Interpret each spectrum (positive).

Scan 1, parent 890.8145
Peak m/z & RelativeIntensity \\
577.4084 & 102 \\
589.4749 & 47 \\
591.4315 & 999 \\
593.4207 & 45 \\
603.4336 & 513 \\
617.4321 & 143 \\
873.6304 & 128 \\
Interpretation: The ion is C56H108NO6+. This scan alone may not settle the call. Much of the strong signal is not assigned to this ion. Observed at 1693 s.

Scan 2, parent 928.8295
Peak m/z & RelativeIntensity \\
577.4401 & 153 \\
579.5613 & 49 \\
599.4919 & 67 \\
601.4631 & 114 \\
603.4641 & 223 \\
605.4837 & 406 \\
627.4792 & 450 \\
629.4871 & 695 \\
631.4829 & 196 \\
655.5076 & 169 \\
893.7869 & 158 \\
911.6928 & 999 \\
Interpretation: The ion is C59H110NO6+. This scan alone may not settle the call. Much of the strong signal is not assigned to this ion. Observed at 1695 s.

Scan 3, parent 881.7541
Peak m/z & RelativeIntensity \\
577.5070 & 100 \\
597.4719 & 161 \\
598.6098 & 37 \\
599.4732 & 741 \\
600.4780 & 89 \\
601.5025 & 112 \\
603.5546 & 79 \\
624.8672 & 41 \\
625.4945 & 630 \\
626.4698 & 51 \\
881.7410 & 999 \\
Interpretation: Tentative composition C55H102NaO6+. This scan alone may not settle the call. Much of the strong signal is not assigned to this ion. Observed at 1695 s.

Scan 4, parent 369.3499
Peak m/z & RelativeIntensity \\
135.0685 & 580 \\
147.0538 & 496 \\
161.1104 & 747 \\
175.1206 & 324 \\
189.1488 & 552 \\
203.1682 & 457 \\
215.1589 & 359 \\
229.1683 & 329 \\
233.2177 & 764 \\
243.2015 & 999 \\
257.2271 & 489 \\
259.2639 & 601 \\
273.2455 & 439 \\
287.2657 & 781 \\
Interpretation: Tentative composition C27H45+. This scan alone may not settle the call. Much of the strong signal is not assigned to this ion. Observed at 1699 s.

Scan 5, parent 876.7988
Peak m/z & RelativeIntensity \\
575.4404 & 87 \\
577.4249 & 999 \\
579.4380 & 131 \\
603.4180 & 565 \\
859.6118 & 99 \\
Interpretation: The ion is C55H106NO6+. This scan alone may not settle the call. Much of the strong signal is not assigned to this ion. Observed at 1700 s.

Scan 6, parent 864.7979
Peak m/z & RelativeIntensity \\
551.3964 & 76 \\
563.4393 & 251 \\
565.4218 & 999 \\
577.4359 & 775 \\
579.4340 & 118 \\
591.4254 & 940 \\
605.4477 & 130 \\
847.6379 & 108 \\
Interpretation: Tentative composition C54H106NO6+. This scan alone may not settle the call. Much of the strong signal is not assigned to this ion. Observed at 1702 s.

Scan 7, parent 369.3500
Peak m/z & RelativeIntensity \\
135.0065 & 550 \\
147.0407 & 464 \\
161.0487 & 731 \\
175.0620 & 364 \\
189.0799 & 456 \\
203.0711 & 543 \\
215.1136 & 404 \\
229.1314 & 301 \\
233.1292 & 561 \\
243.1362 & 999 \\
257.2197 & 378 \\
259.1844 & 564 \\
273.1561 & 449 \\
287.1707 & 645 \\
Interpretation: The ion is C27H45+. This scan alone may not settle the call. Much of the strong signal is not assigned to this ion. Observed at 1708 s.

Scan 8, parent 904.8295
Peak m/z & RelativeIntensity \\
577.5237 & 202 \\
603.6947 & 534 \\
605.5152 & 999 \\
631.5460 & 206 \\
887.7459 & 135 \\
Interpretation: Tentative composition C57H110NO6+. Observed at 1709 s.

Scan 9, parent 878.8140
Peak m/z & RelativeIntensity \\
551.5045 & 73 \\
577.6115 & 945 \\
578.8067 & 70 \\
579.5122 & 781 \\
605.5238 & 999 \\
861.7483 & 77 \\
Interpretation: Tentative composition C55H108NO6+. This scan alone may not settle the call. Much of the strong signal is not assigned to this ion. Observed at 1709 s.

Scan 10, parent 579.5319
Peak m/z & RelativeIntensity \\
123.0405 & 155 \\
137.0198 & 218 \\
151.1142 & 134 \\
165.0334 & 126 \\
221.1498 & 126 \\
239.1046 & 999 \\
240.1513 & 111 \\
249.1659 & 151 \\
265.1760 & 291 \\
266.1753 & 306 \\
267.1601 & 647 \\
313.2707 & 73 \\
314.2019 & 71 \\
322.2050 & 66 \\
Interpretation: The ion is C37H71O4+. This scan alone may not settle the call. Observed at 1716 s.

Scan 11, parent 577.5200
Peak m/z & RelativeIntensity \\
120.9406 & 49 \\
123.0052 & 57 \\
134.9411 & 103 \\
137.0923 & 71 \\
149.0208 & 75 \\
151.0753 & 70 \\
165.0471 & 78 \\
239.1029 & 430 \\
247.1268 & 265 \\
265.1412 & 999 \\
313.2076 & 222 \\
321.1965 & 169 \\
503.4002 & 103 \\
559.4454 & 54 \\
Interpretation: The ion is C37H69O4+. This scan alone may not settle the call. Observed at 1716 s.

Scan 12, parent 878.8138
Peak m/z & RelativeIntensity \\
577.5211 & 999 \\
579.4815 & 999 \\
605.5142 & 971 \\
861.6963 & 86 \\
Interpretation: The ion is C55H108NO6+. This scan alone may not settle the call. Observed at 1718 s.

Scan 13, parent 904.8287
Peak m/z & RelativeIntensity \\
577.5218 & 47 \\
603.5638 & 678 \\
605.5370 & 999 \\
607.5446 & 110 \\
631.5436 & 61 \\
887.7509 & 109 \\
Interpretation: Tentative composition C57H110NO6+. This scan alone may not settle the call. Estimated probability 0.79. Observed at 1718 s.
Peaks:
- 605.5370 = C38H71NO4+•

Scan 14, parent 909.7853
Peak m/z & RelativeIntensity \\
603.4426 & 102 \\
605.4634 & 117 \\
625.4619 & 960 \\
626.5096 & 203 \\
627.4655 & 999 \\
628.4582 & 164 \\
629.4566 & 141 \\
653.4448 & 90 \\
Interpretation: The ion is C57H106NaO6+. This scan alone may not settle the call. Observed at 1721 s.

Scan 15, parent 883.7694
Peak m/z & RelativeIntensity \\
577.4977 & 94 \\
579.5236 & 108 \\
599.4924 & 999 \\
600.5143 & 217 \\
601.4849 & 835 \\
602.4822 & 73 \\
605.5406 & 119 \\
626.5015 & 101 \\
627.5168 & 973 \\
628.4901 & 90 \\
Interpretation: Tentative composition C55H104NaO6+. This scan alone may not settle the call. Observed at 1723 s.

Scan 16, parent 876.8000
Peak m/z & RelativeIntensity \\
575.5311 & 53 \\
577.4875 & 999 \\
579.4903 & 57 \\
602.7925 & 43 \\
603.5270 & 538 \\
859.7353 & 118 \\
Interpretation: Tentative composition C55H106NO6+. Observed at 1726 s.

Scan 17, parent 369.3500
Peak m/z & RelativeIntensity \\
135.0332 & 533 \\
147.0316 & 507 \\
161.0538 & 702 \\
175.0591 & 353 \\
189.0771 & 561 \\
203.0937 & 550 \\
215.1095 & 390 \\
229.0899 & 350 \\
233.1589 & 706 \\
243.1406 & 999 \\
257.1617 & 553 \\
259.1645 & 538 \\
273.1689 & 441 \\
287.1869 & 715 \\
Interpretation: The ion is C27H45+. This scan alone may not settle the call. Much of the strong signal is not assigned to this ion. Observed at 1728 s.

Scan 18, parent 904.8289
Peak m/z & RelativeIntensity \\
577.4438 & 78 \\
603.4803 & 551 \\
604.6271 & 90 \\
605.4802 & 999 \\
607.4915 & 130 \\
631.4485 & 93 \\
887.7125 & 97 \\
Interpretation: Tentative composition C57H110NO6+. Much of the strong signal is not assigned to this ion. Observed at 1729 s.

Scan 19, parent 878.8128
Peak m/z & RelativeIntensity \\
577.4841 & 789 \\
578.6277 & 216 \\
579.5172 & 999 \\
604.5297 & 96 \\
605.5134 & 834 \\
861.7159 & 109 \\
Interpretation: The ion is C55H108NO6+. This scan alone may not settle the call. Much of the strong signal is not assigned to this ion. Observed at 1729 s.

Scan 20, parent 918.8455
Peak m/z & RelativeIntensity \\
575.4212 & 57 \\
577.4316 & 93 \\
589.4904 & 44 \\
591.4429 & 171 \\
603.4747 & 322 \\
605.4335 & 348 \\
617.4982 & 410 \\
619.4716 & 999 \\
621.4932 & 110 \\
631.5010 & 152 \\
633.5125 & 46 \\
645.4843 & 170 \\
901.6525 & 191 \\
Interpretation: The ion is C58H112NO6+. This scan alone may not settle the call. Much of the strong signal is not assigned to this ion. Observed at 1730 s.

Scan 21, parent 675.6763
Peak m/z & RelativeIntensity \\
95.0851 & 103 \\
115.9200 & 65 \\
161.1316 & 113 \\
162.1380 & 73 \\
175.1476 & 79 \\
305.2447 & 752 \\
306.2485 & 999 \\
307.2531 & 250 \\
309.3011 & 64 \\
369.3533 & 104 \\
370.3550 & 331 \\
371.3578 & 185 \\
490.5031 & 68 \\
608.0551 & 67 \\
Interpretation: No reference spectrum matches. No formula scored well. By mass alone: 161.1316 C12H17+, 95.0851 C7H11+. Observed at 1732 s.

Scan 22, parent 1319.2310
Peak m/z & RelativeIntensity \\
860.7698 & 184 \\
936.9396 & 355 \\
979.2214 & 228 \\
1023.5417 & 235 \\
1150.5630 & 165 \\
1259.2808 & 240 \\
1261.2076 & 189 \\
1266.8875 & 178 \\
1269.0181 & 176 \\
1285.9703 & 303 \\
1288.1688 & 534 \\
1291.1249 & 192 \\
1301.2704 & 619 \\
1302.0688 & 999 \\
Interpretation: Tentative composition C90H160NO4+. Another ion of the same compound would help confirm this. Observed at 1735 s.

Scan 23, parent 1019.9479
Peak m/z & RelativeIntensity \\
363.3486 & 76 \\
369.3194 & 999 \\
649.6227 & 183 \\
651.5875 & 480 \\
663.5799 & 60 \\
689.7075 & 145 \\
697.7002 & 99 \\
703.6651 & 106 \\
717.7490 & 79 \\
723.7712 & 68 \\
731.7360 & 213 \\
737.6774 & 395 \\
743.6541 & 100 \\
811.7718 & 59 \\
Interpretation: Tentative composition C72H123O2+. This scan alone may not settle the call. Much of the strong signal is not assigned to this ion. Observed at 1736 s.

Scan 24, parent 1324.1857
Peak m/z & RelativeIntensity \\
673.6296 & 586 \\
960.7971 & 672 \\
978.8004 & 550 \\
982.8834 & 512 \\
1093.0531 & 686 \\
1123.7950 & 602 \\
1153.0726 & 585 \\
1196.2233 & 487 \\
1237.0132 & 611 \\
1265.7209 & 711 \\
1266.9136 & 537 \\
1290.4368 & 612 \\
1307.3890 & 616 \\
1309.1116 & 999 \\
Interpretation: Tentative composition C90H156NaO4+. Another ion of the same compound would help confirm this. Much of the strong signal is not assigned to this ion. Observed at 1737 s.

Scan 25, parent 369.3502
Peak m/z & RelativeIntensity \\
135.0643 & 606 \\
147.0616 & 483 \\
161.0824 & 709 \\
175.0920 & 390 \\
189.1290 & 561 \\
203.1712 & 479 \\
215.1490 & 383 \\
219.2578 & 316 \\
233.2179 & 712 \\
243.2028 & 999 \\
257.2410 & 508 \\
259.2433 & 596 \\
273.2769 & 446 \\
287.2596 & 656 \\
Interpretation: The ion is C27H45+. This scan alone may not settle the call. Much of the strong signal is not assigned to this ion. Observed at 1739 s.

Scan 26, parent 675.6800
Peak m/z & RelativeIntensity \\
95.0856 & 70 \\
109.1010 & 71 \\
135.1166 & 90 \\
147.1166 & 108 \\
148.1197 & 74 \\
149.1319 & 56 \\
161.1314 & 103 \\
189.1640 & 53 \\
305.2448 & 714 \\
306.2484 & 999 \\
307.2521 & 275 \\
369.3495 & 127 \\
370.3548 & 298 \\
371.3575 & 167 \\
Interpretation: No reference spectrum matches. No formula scored well. By mass alone: 149.1319 C11H17+, 147.1166 C11H15+, 135.1166 C10H15+, 109.1010 C8H13+, 95.0856 C7H11+. Observed at 1742 s.

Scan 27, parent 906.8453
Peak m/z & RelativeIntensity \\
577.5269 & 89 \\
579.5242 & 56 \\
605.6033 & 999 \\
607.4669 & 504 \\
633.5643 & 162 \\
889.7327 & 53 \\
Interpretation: The ion is C57H112NO6+. This scan alone may not settle the call. Observed at 1744 s.

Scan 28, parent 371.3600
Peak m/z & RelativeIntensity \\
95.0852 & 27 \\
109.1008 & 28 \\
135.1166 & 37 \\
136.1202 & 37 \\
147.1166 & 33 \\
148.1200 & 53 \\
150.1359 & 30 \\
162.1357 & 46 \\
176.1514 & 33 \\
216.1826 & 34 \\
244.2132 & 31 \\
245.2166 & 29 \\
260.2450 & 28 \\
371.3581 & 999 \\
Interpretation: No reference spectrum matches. No formula scored well. By mass alone: 147.1166 C11H15+, 135.1166 C10H15+, 109.1008 C8H13+, 95.0852 C7H11+. Observed at 1744 s.

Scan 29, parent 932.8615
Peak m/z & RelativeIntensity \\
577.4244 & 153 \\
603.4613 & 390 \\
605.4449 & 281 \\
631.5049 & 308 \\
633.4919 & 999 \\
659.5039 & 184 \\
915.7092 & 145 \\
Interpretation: Tentative composition C59H114NO6+. This scan alone may not settle the call. Much of the strong signal is not assigned to this ion. Observed at 1746 s.

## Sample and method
MS platform: LTQ Velos ETD
Sample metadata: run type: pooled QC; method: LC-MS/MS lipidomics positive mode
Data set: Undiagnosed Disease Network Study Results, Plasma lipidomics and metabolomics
